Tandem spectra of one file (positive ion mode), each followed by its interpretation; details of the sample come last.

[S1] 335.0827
{"peaks": {"176.9745": 11,"178.9462": 10,"179.9616": 40,"196.9559": 10,"197.9724": 58,"198.9998": 8,"207.0204": [7, "C11H8ClO2+"],"215.9825": 16,"229.0496": [100, "C13H9O4+"],"229.0801": [7, "C15H14Cl+"],"230.0562": 13,"254.9771": 21,"256.9229": 7,"256.9688": 15,"257.9767": 47,"269.0724": 8,"271.0584": 13,"275.0570": [26, "C14H12ClN2O2+"],"276.0026": 8,"289.0728": [96, "C15H14ClN2O2+"],"290.0727": 28,"335.0792": [13, "C16H16ClN2O4+ (precursor)"]}}
Call: Likely formula C16H15ClN2O4 ([M+H]+, ion C16H16ClN2O4+). This scan alone may not settle the call. Elutes at 405 s.

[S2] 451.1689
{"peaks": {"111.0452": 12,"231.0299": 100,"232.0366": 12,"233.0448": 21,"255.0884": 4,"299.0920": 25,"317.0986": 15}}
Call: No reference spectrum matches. Candidate ion formulas, none certain: C16H27N4O11+, score 0.10. Low-mass fragments fit 111.0452 C6H7O2+. Elutes at 398 s.

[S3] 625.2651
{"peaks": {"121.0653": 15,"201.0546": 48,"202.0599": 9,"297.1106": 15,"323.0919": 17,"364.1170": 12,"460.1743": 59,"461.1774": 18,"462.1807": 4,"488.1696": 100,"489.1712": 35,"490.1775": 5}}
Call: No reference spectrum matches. Candidate ion formulas, none certain: C32H42NaO11+, score 0.11. Elutes at 383 s.

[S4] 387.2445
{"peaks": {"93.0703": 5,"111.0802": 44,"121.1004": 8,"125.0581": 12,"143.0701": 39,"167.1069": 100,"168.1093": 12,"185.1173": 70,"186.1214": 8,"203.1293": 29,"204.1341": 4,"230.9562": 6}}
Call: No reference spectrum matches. Candidate ion formulas, none certain: C18H35N4O3S+, score 0.14. Elutes at 460 s.

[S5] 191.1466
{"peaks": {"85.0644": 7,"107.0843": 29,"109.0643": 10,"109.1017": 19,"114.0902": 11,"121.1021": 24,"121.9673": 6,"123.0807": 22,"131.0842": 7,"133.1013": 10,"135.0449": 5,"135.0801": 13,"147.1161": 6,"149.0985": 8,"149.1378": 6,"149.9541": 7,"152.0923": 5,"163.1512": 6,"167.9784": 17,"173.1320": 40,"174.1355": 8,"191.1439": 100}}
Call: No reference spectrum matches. No confident formula. Mass differences fit CO to 163.1512, C3H6 to 149.0985. Elutes at 358 s.

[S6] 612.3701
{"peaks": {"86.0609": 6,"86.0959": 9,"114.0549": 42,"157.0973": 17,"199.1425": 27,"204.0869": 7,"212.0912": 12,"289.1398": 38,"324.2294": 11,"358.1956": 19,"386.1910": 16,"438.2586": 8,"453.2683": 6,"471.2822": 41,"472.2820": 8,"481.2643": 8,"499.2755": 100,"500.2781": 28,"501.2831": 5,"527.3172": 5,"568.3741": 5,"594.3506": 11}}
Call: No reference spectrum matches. No confident formula. Low-mass fragments fit 114.0549 C5H8NO2+, 86.0959 C5H12N+, 86.0609 C4H8NO+. Elutes at 364 s.

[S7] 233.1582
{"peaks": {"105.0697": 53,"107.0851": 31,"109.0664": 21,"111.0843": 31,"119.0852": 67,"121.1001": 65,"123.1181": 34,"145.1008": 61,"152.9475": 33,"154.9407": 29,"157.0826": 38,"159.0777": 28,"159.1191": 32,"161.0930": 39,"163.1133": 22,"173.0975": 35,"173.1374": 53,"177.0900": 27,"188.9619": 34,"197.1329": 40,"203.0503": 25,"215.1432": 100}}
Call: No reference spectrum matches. No confident formula. Mass differences fit C2H4O2 to 173.1374. Elutes at 351 s.

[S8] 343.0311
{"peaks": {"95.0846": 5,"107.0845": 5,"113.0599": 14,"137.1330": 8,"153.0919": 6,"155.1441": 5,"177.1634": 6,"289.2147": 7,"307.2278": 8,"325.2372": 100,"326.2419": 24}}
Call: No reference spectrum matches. No confident formula. Low-mass fragments fit 137.1330 C10H17+. Elutes at 476 s.

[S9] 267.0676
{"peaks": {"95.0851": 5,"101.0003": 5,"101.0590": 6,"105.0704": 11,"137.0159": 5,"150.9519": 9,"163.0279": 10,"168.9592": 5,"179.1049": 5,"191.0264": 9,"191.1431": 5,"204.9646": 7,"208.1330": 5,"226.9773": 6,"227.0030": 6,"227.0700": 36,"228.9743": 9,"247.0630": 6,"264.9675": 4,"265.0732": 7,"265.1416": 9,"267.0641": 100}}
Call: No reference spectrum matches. No confident formula. Low-mass fragments fit 105.0704 C8H9+. Elutes at 380 s.

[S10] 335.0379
{"peaks": {"303.0068": [100, "C15H9Cl2N2O+"],"304.0096": 17,"305.0034": 38,"317.0817": 43,"318.0853": 9}}
Call: Tentative composition C16H13Cl2N2O2+. Elutes at 479 s.
Ranked candidates for C16H12Cl2N2O2 [M+H]+: 44% COC1N=C(c2ccccc2Cl)c2cc(Cl)ccc2NC1=O; 56% something else

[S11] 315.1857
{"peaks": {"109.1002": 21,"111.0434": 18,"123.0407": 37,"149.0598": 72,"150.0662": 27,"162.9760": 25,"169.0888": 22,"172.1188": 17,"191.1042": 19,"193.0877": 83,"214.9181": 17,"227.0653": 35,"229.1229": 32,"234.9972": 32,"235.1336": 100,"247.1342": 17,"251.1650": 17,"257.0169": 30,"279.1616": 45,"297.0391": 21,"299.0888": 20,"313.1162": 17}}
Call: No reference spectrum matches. No confident formula. Mass differences fit 2 H2O to 279.1616. Low-mass fragments fit 172.1188 C6H14N5O+. Elutes at 380 s.

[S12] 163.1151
{"peaks": {"107.0492": [70, "C7H7O+"],"108.0522": 5,"135.0807": [66, "C9H11O+"],"136.0832": 7,"163.1123": [100, "C11H15O+ (precursor)"]}}
Call: Likely formula C11H14O ([M+H]+, ion C11H15O+). Elutes at 419 s.

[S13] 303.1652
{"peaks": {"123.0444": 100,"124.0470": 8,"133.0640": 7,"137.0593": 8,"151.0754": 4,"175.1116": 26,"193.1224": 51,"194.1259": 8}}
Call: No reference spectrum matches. Candidate ion formulas, none certain: C15H27O4S+, score 0.11. Elutes at 463 s.

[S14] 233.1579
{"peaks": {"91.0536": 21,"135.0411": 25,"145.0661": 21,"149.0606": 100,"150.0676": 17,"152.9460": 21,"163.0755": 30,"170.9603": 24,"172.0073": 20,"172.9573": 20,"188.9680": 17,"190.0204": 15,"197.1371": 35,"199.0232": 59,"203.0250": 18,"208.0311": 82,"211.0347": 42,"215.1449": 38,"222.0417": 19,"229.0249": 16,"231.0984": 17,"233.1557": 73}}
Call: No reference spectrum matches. No confident formula. Mass differences fit 2 H2O to 197.1371. Elutes at 475 s.

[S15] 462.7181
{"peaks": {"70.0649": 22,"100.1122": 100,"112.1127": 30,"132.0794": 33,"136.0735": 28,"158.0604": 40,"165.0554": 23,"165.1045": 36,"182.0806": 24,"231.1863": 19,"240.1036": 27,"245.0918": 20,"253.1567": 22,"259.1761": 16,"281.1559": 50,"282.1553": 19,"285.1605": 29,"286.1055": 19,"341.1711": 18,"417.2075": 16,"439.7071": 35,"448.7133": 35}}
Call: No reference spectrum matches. No confident formula. Low-mass fragments fit 112.1127 C7H14N+, 100.1122 C6H14N+, 70.0649 C4H8N+. Commonly read as 70.0649 (proline immonium), though other structures fit. Elutes at 449 s.

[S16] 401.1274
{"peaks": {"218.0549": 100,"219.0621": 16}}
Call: Tentative composition C21H21O8+. This scan alone may not settle the call. Much of the strong signal is not assigned to this ion. Elutes at 406 s.

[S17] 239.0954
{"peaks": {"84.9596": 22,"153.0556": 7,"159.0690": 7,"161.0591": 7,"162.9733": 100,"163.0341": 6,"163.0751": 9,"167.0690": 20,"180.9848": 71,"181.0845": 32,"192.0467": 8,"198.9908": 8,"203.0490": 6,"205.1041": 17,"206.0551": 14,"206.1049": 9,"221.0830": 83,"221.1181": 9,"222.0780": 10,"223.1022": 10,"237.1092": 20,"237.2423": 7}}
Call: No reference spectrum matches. No confident formula. Mass differences fit H2O to 221.0830. Elutes at 335 s.

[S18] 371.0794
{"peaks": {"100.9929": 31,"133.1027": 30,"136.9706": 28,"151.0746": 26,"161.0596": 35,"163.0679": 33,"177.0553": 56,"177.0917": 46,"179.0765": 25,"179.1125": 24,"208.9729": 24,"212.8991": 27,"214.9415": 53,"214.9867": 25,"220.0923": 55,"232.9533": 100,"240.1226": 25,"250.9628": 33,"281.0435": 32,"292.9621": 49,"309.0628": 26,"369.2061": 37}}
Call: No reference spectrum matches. No confident formula. Low-mass fragments fit 133.1027 C10H13+. Elutes at 436 s.

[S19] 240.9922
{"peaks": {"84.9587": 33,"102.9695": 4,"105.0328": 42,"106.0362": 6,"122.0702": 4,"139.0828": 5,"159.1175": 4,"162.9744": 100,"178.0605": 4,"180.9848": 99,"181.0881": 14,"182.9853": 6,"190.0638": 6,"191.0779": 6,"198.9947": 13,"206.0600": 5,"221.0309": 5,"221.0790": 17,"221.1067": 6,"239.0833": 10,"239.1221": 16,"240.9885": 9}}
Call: Likely inorganic or metal-containing ion. Elutes at 355 s.

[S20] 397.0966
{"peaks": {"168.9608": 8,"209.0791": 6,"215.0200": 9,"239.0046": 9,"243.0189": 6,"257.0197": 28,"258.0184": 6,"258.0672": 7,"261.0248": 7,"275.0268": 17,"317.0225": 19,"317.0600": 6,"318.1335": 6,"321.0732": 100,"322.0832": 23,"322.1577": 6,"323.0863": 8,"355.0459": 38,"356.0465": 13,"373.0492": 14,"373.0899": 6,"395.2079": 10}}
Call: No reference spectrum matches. Candidate ion formulas, none certain: C18H17F3N2O3P+, score 0.09. Elutes at 432 s.

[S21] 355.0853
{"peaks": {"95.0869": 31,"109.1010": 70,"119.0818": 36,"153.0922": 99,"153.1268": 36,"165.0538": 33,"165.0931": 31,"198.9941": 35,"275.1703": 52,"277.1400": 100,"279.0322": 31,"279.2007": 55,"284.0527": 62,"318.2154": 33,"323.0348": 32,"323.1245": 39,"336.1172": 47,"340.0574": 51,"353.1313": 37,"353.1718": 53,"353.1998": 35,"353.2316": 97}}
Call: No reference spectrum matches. No confident formula. Low-mass fragments fit 95.0869 C7H11+. Elutes at 488 s.

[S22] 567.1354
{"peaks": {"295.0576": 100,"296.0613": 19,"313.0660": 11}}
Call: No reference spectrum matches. Candidate ion formulas, none certain: C20H27N2O17+, score 0.14. Elutes at 357 s.

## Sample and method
MS platform: Maxis II HD Bruker q-TOF
Study design: A spectral library dataset of NIH natural products plate 15 acquired with different MS/MS precursor filtering (isolation) windows from 0.5 to 10 Da. The design tests how window width affects acquisition; blanks are included.
Method: filtering window 5 Da
Material: NIH natural products library plate 15
Study: Filtering window from 0.5 to 10 Da - NIH natural products plate 15
